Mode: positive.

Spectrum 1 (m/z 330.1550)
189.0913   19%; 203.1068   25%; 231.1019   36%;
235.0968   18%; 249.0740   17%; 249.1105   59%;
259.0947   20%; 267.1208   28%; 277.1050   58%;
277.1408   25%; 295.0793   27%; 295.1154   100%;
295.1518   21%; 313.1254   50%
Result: Best ion formula, uncertain: C15H24NO7+. This ion alone may not settle the call. Retention time: 3.6 min.

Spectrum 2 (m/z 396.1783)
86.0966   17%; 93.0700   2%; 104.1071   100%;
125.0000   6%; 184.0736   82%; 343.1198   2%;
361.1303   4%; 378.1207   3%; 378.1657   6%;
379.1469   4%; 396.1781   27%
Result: Tentatively the lipid LPC 8:2;O (C16H30NO8P, [M+H]+). Retention time: 3.0 min.

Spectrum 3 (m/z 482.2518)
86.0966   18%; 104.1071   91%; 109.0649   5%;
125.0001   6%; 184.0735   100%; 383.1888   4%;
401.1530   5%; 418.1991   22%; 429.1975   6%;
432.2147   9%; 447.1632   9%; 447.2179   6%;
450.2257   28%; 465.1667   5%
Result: Losses from the precursor: CH4O to 450.2257. Small ions: 104.1071 C5H14NO+, 86.0966 C5H12N+. Possible markers: 104.1071 (choline). Candidate ion formulas, none certain: C21H41NO9P+ (score 0.47, explains 67%); C26H37NNaO6+ (score 0.17, explains 67%); C23H41KNO7+ (score 0.14, explains 64%). Retention time: 5.7 min.

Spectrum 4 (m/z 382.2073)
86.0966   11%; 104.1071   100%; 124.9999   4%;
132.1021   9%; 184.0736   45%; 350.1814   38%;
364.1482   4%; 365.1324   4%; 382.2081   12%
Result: Losses from the precursor: CH4O to 350.1814. Small ions: 132.1021 C6H14NO2+, 104.1071 C5H14NO+, 86.0966 C5H12N+. Possible markers: 104.1071 (choline). Retention time: 2.2 min.

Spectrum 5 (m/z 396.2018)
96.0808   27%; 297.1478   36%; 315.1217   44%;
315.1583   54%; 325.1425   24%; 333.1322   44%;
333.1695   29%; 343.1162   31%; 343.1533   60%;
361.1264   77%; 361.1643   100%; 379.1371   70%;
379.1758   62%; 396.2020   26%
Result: Losses from the precursor: NH3 to 379.1758, H2O + NH3 to 361.1643. The ion is C20H30NO7+. Retention time: 5.2 min.

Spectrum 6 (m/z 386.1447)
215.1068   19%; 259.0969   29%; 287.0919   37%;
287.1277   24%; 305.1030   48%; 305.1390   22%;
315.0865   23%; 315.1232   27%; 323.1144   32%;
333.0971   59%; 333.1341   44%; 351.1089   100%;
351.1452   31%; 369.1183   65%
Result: Losses from the precursor: NH3 to 369.1183, H2O + NH3 to 351.1089. C17H24NO9+; most likely C17H20O9 as [M+NH4]+. No structure assigned. Retention time: 2.5 min.

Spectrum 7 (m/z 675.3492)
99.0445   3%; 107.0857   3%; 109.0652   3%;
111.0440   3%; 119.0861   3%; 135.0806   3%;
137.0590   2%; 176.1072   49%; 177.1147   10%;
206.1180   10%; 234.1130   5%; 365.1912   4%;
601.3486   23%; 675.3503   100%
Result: Losses from the precursor: C2H2O3 to 601.3486. Small ions: 135.0806 C9H11O+, 119.0861 C9H11+, 111.0440 C6H7O2+, 109.0652 C7H9O+, 107.0857 C8H11+, 99.0445 C5H7O2+. Candidate ion formulas, none certain: C35H51N2O11+ (score 0.31, explains 90%). Retention time: 5.4 min.

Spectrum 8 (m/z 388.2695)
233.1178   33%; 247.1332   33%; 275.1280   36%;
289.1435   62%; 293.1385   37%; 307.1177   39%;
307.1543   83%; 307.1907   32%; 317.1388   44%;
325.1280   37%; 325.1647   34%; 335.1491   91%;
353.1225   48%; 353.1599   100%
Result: Best ion formula, uncertain: C20H38NO6+. This spectrum alone may not be enough to confirm it. Much of the strong signal is not assigned to this ion. Retention time: 5.4 min.

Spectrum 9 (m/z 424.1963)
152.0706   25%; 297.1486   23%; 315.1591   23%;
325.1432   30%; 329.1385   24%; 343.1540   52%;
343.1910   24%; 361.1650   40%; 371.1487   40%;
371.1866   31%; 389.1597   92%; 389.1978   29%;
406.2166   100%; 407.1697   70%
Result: Losses from the precursor: NH3 to 407.1697, H2O + NH3 to 389.1597. The ion is C21H30NO8+. Retention time: 5.8 min.

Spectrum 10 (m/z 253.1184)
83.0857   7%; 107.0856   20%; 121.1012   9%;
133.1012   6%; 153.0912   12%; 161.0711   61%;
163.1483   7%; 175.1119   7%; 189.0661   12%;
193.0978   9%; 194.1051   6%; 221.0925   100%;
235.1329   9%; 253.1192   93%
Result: Losses from the precursor: CH4O to 221.0925. C12H17N2O4+; most likely C12H16N2O4 as [M+H]+. No structure assigned. Retention time: 5.6 min.

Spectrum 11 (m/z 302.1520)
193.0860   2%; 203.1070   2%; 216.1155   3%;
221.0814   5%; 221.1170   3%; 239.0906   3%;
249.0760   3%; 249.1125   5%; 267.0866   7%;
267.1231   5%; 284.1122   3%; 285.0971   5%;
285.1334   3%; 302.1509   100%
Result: Reads as calcium adduct ion (CaC12H26N2O4+). Retention time: 2.7 min.

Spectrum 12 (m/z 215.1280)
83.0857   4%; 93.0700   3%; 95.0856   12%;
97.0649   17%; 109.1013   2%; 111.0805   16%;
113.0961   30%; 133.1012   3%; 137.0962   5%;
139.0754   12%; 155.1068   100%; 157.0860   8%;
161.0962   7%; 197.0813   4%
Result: Losses from the precursor: C2H4O2 to 155.1068. Tentatively 8,10-dioxoundecanoic acid, CC(=O)CC(=O)CCCCCCC(=O)O (C11H18O4, [M+H]+). Likely class: Keto acids and derivatives. Retention time: 4.8 min.
Structure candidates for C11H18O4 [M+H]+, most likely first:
8,10-dioxoundecanoic acid, CC(=O)CC(=O)CCCCCCC(=O)O: 60%
6,8-dioxononyl acetate, CC(=O)CC(=O)CCCCCOC(C)=O: 3%
not listed: 37%

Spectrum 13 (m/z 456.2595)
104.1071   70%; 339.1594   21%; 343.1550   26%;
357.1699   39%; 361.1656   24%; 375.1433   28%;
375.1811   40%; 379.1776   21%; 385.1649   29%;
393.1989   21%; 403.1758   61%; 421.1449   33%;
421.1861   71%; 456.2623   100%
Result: Best ion formula, uncertain: C23H38NO8+. This spectrum alone may not be enough to confirm it. Retention time: 5.9 min.

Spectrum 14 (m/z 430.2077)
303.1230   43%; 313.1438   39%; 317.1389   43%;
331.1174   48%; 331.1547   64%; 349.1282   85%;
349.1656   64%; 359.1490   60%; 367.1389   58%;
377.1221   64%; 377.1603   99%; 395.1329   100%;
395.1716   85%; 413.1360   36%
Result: Losses from the precursor: H2O + NH3 to 395.1716. C20H32NO9+; most likely C20H28O9 as [M+NH4]+. No structure assigned. Retention time: 4.9 min.

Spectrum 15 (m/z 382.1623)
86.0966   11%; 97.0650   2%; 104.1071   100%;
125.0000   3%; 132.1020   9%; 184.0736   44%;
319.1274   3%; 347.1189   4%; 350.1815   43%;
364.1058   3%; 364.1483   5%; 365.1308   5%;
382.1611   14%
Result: Small ions: 132.1020 C6H14NO2+, 104.1071 C5H14NO+, 86.0966 C5H12N+. Possible markers: 104.1071 (choline). Candidate ion formulas, none certain: C15H29NO8P+ (score 0.84, explains 71%). If right, neutral C15H28NO8P, [M+H]+. Retention time: 2.2 min.

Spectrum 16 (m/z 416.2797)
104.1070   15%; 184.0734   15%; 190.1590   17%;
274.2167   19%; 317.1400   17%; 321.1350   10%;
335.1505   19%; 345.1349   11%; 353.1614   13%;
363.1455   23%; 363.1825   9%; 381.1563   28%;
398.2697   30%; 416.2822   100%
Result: Losses from the precursor: H2O to 398.2697. Small ions: 104.1070 C5H14NO+. Possible markers: 104.1070 (choline). Retention time: 5.2 min.

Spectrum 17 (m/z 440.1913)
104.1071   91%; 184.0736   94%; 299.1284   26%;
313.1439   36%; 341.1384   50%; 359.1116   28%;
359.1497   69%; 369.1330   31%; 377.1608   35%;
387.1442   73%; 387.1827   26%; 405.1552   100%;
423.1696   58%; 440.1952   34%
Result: Losses from the precursor: H2O + NH3 to 405.1552. Small ions: 104.1071 C5H14NO+. Possible markers: 104.1071 (choline). Candidate ion formulas, none certain: C21H30NO9+ (score 0.39, explains 75%). Retention time: 4.6 min.

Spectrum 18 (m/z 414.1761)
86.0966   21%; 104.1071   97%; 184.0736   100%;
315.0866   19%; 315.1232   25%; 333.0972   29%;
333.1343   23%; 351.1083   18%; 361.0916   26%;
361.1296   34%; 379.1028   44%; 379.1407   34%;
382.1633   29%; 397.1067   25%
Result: Small ions: 104.1071 C5H14NO+, 86.0966 C5H12N+. Possible markers: 104.1071 (choline). Retention time: 2.8 min.

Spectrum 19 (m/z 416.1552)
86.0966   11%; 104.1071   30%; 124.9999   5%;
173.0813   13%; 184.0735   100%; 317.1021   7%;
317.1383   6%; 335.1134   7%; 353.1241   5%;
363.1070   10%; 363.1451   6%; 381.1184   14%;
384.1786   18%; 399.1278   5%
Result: Losses from the precursor: H2O + NH3 to 381.1184. Small ions: 173.0813 C8H13O4+, 104.1071 C5H14NO+, 86.0966 C5H12N+. Possible markers: 104.1071 (choline). Candidate ion formulas, none certain: C18H26NO10+ (score 0.84, explains 76%). Retention time: 2.9 min.

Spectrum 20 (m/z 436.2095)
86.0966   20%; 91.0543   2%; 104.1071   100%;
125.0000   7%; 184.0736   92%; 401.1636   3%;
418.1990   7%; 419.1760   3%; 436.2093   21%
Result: Best ion formula, uncertain: C19H35NO8P+. Retention time: 4.8 min.

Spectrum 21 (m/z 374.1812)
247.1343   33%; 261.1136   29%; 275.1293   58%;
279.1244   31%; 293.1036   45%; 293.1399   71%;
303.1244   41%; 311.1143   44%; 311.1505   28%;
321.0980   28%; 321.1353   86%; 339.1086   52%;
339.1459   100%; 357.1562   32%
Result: C17H28NO8+; most likely C17H24O8 as [M+NH4]+. No structure assigned. Retention time: 4.4 min.

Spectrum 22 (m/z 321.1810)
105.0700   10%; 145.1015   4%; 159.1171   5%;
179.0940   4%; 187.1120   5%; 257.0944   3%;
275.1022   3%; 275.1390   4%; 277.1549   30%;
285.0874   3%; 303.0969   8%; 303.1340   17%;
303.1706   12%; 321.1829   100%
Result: Losses from the precursor: H2O to 303.1706, C2H6O to 275.1390. Best ion formula, uncertain: C17H25N2O4+. Retention time: 2.1 min.

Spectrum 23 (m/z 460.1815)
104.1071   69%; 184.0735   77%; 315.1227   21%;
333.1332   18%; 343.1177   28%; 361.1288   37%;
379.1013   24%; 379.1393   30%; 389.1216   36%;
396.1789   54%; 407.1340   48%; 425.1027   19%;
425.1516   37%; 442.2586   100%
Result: Small ions: 104.1071 C5H14NO+. Possible markers: 104.1071 (choline). Retention time: 3.4 min.

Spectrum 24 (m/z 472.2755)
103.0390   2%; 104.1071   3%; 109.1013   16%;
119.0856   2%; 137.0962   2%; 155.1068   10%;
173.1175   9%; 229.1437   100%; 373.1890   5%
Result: Best ion formula, uncertain: C20H42NO11+. Retention time: 5.6 min.

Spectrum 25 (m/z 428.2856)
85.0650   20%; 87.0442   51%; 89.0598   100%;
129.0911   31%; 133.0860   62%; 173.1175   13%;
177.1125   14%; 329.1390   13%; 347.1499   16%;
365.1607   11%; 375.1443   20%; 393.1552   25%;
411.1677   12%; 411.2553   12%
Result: [M+NH4]+ of C19H38O9; a weak lead is C=CCOCCOCCOCCOCCOCCOCCOCCOCCO or something close to it. Likely class: Organooxygen compounds. Retention time: 5.1 min.
Structure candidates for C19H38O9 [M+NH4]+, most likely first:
C=CCOCCOCCOCCOCCOCCOCCOCCOCCO: 33%
C=C(C)OCCOCCOCCOCCOCCOCCOCCOCCO: 5%
not listed: 62%

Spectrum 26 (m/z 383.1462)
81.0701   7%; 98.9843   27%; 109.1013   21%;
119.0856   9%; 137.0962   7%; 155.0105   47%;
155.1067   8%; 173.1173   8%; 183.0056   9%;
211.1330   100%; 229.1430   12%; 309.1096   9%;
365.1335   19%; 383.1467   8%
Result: Best ion formula, uncertain: C20H24NaO6+. Retention time: 5.3 min.

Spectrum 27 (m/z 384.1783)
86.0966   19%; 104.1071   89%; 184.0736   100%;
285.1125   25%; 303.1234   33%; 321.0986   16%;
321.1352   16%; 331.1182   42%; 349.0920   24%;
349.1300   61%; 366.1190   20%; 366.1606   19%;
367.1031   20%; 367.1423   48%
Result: Small ions: 104.1071 C5H14NO+, 86.0966 C5H12N+. Possible markers: 104.1071 (choline). Retention time: 3.1 min.

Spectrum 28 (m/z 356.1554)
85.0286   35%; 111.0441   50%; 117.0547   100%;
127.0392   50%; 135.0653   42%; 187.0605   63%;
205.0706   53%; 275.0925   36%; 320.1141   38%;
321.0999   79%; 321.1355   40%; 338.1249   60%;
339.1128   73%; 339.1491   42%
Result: Best ion formula, uncertain: C13H26NO10+. This scan alone may not settle the call. Retention time: 2.5 min.

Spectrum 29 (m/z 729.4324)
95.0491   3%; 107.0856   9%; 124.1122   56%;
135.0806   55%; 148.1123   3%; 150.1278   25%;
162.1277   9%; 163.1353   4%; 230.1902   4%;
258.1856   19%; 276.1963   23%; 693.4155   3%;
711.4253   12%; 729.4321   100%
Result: Best ion formula, uncertain: C40H61N2O10+. Retention time: 5.6 min.

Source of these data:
Source given for the study: Ocean Environmental Samples
Acquired on: Q Exactive
Sample metadata: method: Q Exactive; setting: ocean, CCE P2107 cruise
Data set: 220420 CCEP2107JA EnvMetabOrbi
